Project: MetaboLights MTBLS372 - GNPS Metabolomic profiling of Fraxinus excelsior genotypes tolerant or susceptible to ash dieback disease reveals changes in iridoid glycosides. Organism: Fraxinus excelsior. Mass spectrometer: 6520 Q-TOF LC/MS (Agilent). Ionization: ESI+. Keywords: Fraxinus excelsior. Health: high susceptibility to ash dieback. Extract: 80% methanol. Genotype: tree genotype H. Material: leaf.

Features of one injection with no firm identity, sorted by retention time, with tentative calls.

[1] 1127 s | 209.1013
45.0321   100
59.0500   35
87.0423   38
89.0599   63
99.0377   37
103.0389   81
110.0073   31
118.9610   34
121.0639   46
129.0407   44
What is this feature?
Best ion formula, uncertain: C8H17O6+. Some main peaks are unassigned, so the spectrum may be mixed.

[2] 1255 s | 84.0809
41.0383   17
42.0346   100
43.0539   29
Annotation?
C5H10N+; most likely C5H9N as [M+H]+. No structure assigned. Class: Organonitrogen compounds. (p = 0.88).
Peak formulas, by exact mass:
  41.0383 = C3H5+ (loss of C2H5N)
  42.0346 = C2H4N+ (loss of C3H6)
  43.0539 = C3H7+ (loss of C2H3N)
Structure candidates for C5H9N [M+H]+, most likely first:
  Isovaleronitrile, CC(C)CC#N (0.16)
  other (0.84)

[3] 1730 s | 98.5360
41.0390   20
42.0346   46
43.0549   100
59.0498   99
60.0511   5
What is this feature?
No confident match or formula.

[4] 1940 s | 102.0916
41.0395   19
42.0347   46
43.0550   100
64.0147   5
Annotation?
Best ion formula, uncertain: C5H12NO+. (p = 0.87).
Peak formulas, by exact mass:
  41.0395 = C3H5+ (loss of C2H7NO)
  42.0347 = C2H4N+ (loss of C3H8O)
  43.0550 = C3H7+ (loss of C2H5NO)
